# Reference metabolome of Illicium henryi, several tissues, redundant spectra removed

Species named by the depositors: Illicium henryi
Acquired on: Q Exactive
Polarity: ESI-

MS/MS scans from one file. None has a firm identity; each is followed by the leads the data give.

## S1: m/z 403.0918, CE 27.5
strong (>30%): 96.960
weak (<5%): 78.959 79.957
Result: [M-H]- of C13H24O12S; a weak lead is COC1OC(C)C(OS(=O)(=O)O)C(O)C1OC1OC(C)C(O)C(O)C1O or something close to it. (p = 0.51).
Structure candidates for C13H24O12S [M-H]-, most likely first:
  COC1OC(C)C(O)C(OS(=O)(=O)O)C1OC1OC(C)C(O)C(O)C1O (0.30)
  COC1OC(C)C(OS(=O)(=O)O)C(O)C1OC1OC(C)C(O)C(O)C1O (0.18)
  COC1COC(OC2C(C)OC(OC)C(O)C2OS(=O)(=O)O)C(O)C1O (0.03)
  none of these (0.49)
Peak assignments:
  96.960 = HO4S-

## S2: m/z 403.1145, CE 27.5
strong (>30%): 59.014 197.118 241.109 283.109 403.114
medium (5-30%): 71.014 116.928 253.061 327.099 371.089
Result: Best ion formula, uncertain: C19H19N2O8-. (p = 0.63).
Peak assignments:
  59.014 = C2H3O2-
  71.014 = C3H3O2-
  253.061 = C14H9N2O3- loss of C5H10O5
  283.109 = C16H15N2O3- loss of C3H4O5
  327.099 = C17H15N2O5- loss of C2H4O3
  371.089 = C18H15N2O7- loss of CH4O
  403.114 = C19H19N2O8- (precursor)

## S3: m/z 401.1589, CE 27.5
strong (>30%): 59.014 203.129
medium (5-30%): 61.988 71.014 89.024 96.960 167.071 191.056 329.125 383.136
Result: By mass alone: 89.024 C3H5O3-, 71.014 C3H3O2-, 59.014 C2H3O2-. Formula: undetermined. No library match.

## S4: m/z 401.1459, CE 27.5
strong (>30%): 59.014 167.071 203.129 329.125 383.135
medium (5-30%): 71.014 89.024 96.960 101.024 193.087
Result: Ion C18H25O10-, likely [M-H]- of C18H26O10; structure open. (p = 0.84).
Peak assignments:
  59.014 = C2H3O2-
  71.014 = C3H3O2-
  89.024 = C3H5O3-
  101.024 = C4H5O3-
  167.071 = C9H11O3-
  193.087 = C11H13O3-
  203.129 = C10H19O4- loss of C8H6O6
  329.125 = C15H21O8- loss of C3H4O2
  383.135 = C18H23O9- loss of H2O

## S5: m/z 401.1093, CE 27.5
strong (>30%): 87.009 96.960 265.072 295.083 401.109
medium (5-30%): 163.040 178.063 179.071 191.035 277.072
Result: Composition C17H21O11-; not identified further. (p = 0.98).
Peak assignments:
  87.009 = C3H3O3-
  163.040 = C9H7O3-
  178.063 = C10H10O3-•
  179.071 = C10H11O3-
  191.035 = C10H7O4-
  265.072 = C13H13O6- loss of C4H8O5
  277.072 = C14H13O6- loss of C3H8O5
  295.083 = C14H15O7- loss of C3H6O4
  401.109 = C17H21O11- (precursor)

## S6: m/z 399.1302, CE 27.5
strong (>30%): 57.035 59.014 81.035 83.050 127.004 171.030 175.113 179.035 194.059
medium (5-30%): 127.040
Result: Best ion formula, uncertain: C18H23O10-. (p = 0.59).
Peak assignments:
  57.035 = C3H5O-
  59.014 = C2H3O2-
  81.035 = C5H5O-
  83.050 = C5H7O-
  127.004 = C5H3O4-
  127.040 = C6H7O3-
  171.030 = C7H7O5-
  175.113 = C12H15O-
  179.035 = C9H7O4-
  194.059 = C10H10O4-•

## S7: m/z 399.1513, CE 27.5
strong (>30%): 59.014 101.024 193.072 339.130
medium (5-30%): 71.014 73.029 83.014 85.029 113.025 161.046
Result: Ion C15H27O12-, likely [M+CH3COO]- of C13H24O10; structure open. Class: Organooxygen compounds. (p = 0.86).
Peak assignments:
  59.014 = C2H3O2-
  71.014 = C3H3O2-
  73.029 = C3H5O2-
  83.014 = C4H3O2-
  85.029 = C4H5O2-
  101.024 = C4H5O3-
  113.025 = C5H5O3-
  161.046 = C6H9O5-
  193.072 = C7H13O6-
  339.130 = C13H23O10- loss of C2H4O2

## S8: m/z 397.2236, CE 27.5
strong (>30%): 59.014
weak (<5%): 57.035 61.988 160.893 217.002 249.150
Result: Ion C21H33O7-, likely [M-H]- of C21H34O7; structure open. (p = 0.84).
Peak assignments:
  59.014 = C2H3O2-
